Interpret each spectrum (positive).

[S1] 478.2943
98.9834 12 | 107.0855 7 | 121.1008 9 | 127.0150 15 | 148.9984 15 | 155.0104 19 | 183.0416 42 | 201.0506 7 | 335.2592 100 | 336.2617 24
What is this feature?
Tentatively CCC=CCC=CCC=CCCCCCCCC(=O)OCC(O)COP(=O)(O)OCC or a related isomer (C23H41O7P, [M+NH4]+). Estimated probability 0.57. Retention time: 6.9 min.
Candidates for C23H41O7P [M+NH4]+, with the chance of each: 0.57 CCC=CCC=CCC=CCCCCCCCC(=O)OCC(O)COP(=O)(O)OCC | 0.43 something else

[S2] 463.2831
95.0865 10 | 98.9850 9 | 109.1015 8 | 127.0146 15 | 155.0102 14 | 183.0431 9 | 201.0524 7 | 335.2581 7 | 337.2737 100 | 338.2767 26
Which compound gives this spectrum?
Peaks explained: 337.2737 C21H37O3+, 127.0146 C2H8O4P+. Tentatively CCCCCC=CCC=CCCCCCCCC(=O)OCC(O)COP(=O)(O)OCC or a related isomer (C23H43O7P, [M+H]+). Likely class: Glycerophospholipids. Estimated probability 0.52. Retention time: 7.2 min.
Candidates for C23H43O7P [M+H]+, with the chance of each: 0.41 CCCCCC=CCC=CCCCCCCCC(=O)OCC(O)COP(=O)(O)OCC | 0.05 CCCCCC=CCC=CCCCCCCCC(=O)OC(CO)COP(=O)(O)OCC (in silico) | 0.54 something else

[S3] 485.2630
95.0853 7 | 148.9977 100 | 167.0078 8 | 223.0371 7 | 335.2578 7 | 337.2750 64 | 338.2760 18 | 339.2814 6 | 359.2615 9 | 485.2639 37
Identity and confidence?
Main product ions: 337.2750 C21H37O3+, 167.0078 C2H9NaO5P+, 148.9977 C2H7NaO4P+. Tentatively CCCCCC=CCC=CCCCCCCCC(=O)OCC(O)COP(=O)(O)OCC or a related isomer (C23H43O7P, [M+Na]+). Likely class: Glycerophospholipids. Estimated probability 0.52. Retention time: 7.2 min.
Candidates for C23H43O7P [M+Na]+, with the chance of each: 0.35 CCCCCC=CCC=CCCCCCCCC(=O)OCC(O)COP(=O)(O)OCC | 0.07 CCCCCC=CCC=CCCCCCCCC(=O)OCC(O)COP(=O)(OC)OC (in silico) | 0.58 something else

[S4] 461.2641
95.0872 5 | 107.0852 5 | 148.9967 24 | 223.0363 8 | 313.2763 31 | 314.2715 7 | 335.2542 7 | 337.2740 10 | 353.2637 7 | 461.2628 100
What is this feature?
Composition C21H43NaO7P+; not identified further. Another ion of the same compound would help confirm this. Retention time: 7.6 min.

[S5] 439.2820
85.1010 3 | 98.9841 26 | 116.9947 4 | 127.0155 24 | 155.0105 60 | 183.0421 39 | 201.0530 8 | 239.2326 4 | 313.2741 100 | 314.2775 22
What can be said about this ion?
Peaks explained: 313.2741 C19H37O3+, 201.0530 C5H14O6P+, 183.0421 C5H12O5P+, 155.0105 C3H8O5P+, 127.0155 C2H8O4P+, 98.9841 H4O4P+. Tentatively CCCCCCCCCCCCCCCC(=O)OCC(O)COP(=O)(O)OCC or a related isomer (C21H43O7P, [M+H]+). Estimated probability 0.69. Retention time: 7.6 min.
Candidates for C21H43O7P [M+H]+, with the chance of each: 0.69 CCCCCCCCCCCCCCCC(=O)OCC(O)COP(=O)(O)OCC | 0.07 CCCCCCCCCCCCCCCC(=O)OCC(O)COP(=O)(OC)OC | 0.24 something else

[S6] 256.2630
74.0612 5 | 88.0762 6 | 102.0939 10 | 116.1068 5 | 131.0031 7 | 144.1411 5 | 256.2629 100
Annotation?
Composition C16H34NO+; not identified further. This scan alone may not settle the call. Retention time: 7.9 min.

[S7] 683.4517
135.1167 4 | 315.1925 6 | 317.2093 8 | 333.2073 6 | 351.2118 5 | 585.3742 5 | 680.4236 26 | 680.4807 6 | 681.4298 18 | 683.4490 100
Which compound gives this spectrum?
Ion formula probably C39H64NaO8+. This scan alone may not settle the call. Retention time: 8.5 min.

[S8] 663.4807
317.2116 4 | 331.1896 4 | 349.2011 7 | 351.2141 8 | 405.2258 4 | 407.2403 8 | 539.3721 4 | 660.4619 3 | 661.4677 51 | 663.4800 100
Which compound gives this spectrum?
Main product ions: 407.2403 C21H36NaO6+, 351.2141 C18H32NaO5+, 349.2011 C20H29O5+, 317.2116 C20H29O3+. C37H68NaO8+; most likely C37H68O8 as [M+Na]+. No structure assigned. Retention time: 8.9 min.

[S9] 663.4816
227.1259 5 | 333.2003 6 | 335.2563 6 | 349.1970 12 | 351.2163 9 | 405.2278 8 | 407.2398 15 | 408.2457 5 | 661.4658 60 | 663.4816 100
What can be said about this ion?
Assigned ions: 407.2398 C21H36NaO6+, 351.2163 C20H31O5+, 349.1970 C18H30NaO5+, 335.2563 C19H36NaO3+. C37H68NaO8+; most likely C37H68O8 as [M+Na]+. No structure assigned. Retention time: 8.9 min.

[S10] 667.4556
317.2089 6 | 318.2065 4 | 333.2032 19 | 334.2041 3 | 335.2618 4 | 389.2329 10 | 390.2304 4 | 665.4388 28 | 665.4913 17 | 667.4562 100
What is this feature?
Main product ions: 389.2329 C23H33O5+, 333.2032 C18H30NaO4+, 317.2089 C18H30NaO3+. Ion formula probably C39H64NaO7+. Retention time: 9.1 min.

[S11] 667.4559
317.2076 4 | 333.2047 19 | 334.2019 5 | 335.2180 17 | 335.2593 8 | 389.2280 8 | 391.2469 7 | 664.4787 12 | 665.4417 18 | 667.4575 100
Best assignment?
Ion formula probably C39H64NaO7+. This scan alone may not settle the call. Estimated probability 0.70. Retention time: 9.1 min.
Candidates for C39H64O7 [M+Na]+, with the chance of each: 0.28 DG(9D3/9D3/0:0), CCCc1oc(CCCCCCCCC(=O)OCC(CO)OC(=O)CCCCCCCCc2oc(CCC)c(C)c2C)c(C)c1C | 0.72 something else

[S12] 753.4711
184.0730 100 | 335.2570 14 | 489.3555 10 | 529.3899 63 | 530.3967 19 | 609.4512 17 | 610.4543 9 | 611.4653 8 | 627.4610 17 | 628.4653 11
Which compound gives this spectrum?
No annotation. Retention time: 9.2 min.

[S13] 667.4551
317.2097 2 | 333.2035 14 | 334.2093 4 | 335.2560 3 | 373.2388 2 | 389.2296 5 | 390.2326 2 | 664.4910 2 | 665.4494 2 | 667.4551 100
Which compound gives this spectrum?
Main product ions: 389.2296 C21H34NaO5+, 373.2388 C23H33O4+, 335.2560 C19H36NaO3+, 333.2035 C18H30NaO4+. Ion formula probably C39H64NaO7+. Estimated probability 0.59. Retention time: 9.2 min.
Candidates for C39H64O7 [M+Na]+, with the chance of each: 0.09 DG(9D3/9D3/0:0), CCCc1oc(CCCCCCCCC(=O)OCC(CO)OC(=O)CCCCCCCCc2oc(CCC)c(C)c2C)c(C)c1C | 0.91 something else

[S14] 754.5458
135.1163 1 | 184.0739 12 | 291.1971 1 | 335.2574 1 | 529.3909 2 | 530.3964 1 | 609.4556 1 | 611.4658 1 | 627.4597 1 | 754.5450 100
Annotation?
Small ions: 135.1163 C10H15+. Retention time: 9.3 min.

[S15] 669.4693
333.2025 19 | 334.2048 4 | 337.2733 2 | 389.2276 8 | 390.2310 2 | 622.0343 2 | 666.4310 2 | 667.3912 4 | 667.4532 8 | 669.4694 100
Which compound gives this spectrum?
Ion formula probably C39H66NaO7+. Another ion of the same compound would help confirm this. Retention time: 9.5 min.

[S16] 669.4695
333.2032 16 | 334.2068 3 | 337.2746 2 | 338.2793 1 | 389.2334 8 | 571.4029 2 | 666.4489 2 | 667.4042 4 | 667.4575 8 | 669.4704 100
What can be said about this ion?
Ion formula probably C39H66NaO7+. Another ion of the same compound would help confirm this. Estimated probability 0.69. Retention time: 9.5 min.

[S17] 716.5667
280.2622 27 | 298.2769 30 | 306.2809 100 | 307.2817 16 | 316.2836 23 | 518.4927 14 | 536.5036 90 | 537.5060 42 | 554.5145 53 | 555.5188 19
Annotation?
Losses from the precursor: C6H10O5 to 554.5145, C6H12O6 to 536.5036. Ion formula probably C40H78NO9+. This spectrum alone may not be enough to confirm it. Retention time: 9.5 min.

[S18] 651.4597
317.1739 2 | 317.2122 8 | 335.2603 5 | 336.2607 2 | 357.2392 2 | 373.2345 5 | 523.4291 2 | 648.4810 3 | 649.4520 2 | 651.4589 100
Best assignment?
Main product ions: 373.2345 C21H34NaO4+, 357.2392 C21H34NaO3+, 317.2122 C20H29O3+, 317.1739 C19H25O4+. Ion formula probably C39H64NaO6+. Estimated probability 0.74. Retention time: 9.5 min.

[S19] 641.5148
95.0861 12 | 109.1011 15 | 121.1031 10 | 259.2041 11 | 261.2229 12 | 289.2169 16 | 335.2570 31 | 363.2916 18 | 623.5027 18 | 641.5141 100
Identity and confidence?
Losses from the precursor: H2O to 623.5027. Fragments: 623.5027 C41H67O4+, 335.2570 C21H35O3+, 289.2169 C19H29O2+. C41H69O5+; most likely C41H68O5 as [M+H]+. No structure assigned. Retention time: 9.7 min.

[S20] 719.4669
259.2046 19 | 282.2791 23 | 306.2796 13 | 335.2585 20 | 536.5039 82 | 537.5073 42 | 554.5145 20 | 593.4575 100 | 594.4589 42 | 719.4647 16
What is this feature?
Peaks explained: 593.4575 C39H61O4+, 335.2585 C21H35O3+. Tentatively CCC=CCC=CCC=CCC=CCCCCC(=O)OC(COC(=O)CCCCCCCC=CCC=CCC=CCC)COP(=O)(O)OCC or a related isomer (C41H67O8P, [M+H]+). Estimated probability 0.62. Retention time: 9.8 min.
Candidates for C41H67O8P [M+H]+, with the chance of each: 0.62 CCC=CCC=CCC=CCC=CCCCCC(=O)OC(COC(=O)CCCCCCCC=CCC=CCC=CCC)COP(=O)(O)OCC | 0.38 something else

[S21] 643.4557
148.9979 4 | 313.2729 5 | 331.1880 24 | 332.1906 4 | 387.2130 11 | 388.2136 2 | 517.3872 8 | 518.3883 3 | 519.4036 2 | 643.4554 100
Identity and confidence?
Ion formula probably C37H64NaO7+. Retention time: 9.9 min.

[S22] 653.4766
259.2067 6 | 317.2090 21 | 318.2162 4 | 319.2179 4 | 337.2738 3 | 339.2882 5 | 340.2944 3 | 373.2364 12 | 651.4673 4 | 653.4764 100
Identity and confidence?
Peaks explained: 337.2738 C21H37O3+, 317.2090 C18H30NaO3+, 259.2067 C18H27O+. Ion formula probably C39H66NaO6+. Estimated probability 0.71. Retention time: 10.2 min.

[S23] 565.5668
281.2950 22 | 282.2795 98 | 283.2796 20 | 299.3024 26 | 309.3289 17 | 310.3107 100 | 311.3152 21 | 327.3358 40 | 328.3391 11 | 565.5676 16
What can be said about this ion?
Assigned ions: 327.3358 C20H43N2O+, 310.3107 C20H40NO+, 282.2795 C18H36NO+. Likely N-[2-(hexadecanoylamino)ethyl]octadecanamide, CCCCCCCCCCCCCCCCCC(=O)NCCNC(=O)CCCCCCCCCCCCCCC or a close isomer (C36H72N2O2, [M+H]+). Estimated probability 0.73. Retention time: 10.2 min.
Candidates for C36H72N2O2 [M+H]+, with the chance of each: 0.73 N-[2-(hexadecanoylamino)ethyl]octadecanamide, CCCCCCCCCCCCCCCCCC(=O)NCCNC(=O)CCCCCCCCCCCCCCC | 0.27 something else

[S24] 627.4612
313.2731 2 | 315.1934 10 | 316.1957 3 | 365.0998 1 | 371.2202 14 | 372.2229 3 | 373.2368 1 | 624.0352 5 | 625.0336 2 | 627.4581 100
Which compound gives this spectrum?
Ion formula probably C37H64NaO6+. Retention time: 10.2 min.

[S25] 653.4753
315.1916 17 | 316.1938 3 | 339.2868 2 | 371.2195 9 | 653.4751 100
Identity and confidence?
Fragment formulas: 371.2195 C21H32NaO4+, 339.2868 C19H40NaO3+. Ion formula probably C39H66NaO6+. Retention time: 10.3 min.

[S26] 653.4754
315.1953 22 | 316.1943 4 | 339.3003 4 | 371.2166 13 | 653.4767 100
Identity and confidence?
Ion formula probably C39H66NaO6+. Retention time: 10.3 min.

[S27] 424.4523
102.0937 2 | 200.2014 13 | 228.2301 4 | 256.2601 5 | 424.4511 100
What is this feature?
C28H58NO+; most likely C28H57NO as [M+H]+. No structure assigned. This scan alone may not settle the call. Estimated probability 0.80. Retention time: 11.1 min.
Candidates for C28H57NO [M+H]+, with the chance of each: 0.31 N-hexadecyldodecanamide, CCCCCCCCCCCCCCCCNC(=O)CCCCCCCCCCC | 0.20 N-dodecylhexadecanamide, CCCCCCCCCCCCCCCC(=O)NCCCCCCCCCCCC | 0.49 something else

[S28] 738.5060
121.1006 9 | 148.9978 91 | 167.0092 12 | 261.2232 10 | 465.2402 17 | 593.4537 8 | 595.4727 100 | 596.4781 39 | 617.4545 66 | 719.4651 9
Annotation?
Fragments: 617.4545 C34H66O7P+, 595.4727 C39H63O4+. Ion formula probably C41H73NO8P+. Estimated probability 0.84. Retention time: 11.5 min.

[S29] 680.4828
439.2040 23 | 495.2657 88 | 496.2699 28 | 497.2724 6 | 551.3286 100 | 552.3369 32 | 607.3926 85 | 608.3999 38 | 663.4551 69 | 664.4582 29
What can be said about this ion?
Losses from the precursor: NH3 to 663.4551. Main product ions: 663.4551 C42H64O4P+, 607.3926 C38H56O4P+, 551.3286 C34H48O4P+, 495.2657 C30H40O4P+. [M+NH4]+ of C42H63O4P, probably Tris(2,4-di-tert-butylphenyl)phosphate, CC(C)(C)c1ccc(OP(=O)(Oc2ccc(C(C)(C)C)cc2C(C)(C)C)Oc2ccc(C(C)(C)C)cc2C(C)(C)C)c(C(C)(C)C)c1. Likely class: Organic phosphoric acids and derivatives. Estimated probability 0.80. Retention time: 11.5 min.
Candidates for C42H63O4P [M+NH4]+, with the chance of each: 0.80 Tris(2,4-di-tert-butylphenyl)phosphate, CC(C)(C)c1ccc(OP(=O)(Oc2ccc(C(C)(C)C)cc2C(C)(C)C)Oc2ccc(C(C)(C)C)cc2C(C)(C)C)c(C(C)(C)C)c1 | 0.20 something else

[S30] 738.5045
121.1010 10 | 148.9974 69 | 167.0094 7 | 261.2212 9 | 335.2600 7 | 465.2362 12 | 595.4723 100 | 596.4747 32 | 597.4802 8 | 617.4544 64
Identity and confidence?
Main product ions: 617.4544 C34H66O7P+, 261.2212 C18H29O+, 121.1010 C9H13+. Ion formula probably C41H73NO8P+. Estimated probability 0.84. Retention time: 12.0 min.

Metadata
Source given for the study: food metagenome
Acquired on: maXis
Preparation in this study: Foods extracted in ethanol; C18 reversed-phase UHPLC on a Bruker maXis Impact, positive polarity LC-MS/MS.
This injection: method: C18 RP-UHPLC, positive mode, maXis Impact; extract: ethanol; dose: 10x dilution; material: food
Dataset: FOOD Project - Plate 1
Repository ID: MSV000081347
